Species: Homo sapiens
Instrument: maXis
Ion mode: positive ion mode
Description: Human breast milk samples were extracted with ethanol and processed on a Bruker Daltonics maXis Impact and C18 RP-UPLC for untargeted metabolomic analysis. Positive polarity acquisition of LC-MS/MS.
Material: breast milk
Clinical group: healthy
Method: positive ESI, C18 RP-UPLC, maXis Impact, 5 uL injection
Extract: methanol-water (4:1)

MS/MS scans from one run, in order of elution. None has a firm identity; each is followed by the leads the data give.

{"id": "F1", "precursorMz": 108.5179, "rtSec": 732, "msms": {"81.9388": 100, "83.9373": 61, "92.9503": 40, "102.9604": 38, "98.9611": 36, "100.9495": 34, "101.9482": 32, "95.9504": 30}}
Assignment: Likely inorganic or metal-containing ion. Confidence 0.80.

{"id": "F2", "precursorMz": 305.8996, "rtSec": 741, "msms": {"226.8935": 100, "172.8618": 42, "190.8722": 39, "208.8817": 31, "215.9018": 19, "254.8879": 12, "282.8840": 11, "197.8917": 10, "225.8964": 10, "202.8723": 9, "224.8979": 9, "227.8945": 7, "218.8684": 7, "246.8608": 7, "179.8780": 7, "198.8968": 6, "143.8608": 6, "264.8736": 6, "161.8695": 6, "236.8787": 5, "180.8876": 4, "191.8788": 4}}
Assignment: Likely inorganic or metal-containing ion. Confidence 0.80.

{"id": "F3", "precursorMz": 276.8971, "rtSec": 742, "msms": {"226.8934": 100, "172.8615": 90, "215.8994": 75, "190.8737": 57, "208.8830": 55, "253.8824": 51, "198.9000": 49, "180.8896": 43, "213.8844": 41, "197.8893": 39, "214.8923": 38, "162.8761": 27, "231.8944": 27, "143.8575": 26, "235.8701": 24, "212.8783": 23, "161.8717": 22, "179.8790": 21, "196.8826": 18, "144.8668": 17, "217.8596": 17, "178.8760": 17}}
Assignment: Likely inorganic or metal-containing ion. Confidence 0.80.

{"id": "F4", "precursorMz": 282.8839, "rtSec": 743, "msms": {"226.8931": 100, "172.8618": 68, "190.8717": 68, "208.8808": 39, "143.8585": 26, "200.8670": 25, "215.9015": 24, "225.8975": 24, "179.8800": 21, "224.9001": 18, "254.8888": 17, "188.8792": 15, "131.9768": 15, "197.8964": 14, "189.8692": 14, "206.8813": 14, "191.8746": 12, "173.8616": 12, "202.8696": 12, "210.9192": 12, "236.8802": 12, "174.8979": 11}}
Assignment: Likely inorganic or metal-containing ion. Confidence 0.80.

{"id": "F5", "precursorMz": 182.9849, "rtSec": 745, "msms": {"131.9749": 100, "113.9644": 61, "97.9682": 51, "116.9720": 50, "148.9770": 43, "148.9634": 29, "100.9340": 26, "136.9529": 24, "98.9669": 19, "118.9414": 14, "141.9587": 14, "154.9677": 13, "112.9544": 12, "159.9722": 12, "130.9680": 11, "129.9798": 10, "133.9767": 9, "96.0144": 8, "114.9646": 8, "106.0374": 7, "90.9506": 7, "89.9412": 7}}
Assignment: Likely inorganic or metal-containing ion. Confidence 0.80.

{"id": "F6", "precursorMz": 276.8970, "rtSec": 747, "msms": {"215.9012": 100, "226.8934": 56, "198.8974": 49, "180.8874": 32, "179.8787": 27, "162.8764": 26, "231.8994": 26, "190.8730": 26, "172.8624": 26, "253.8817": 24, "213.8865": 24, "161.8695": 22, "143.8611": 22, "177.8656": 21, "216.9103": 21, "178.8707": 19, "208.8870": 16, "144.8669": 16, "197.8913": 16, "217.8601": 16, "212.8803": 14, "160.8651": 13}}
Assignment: Likely inorganic or metal-containing ion. Confidence 0.80.
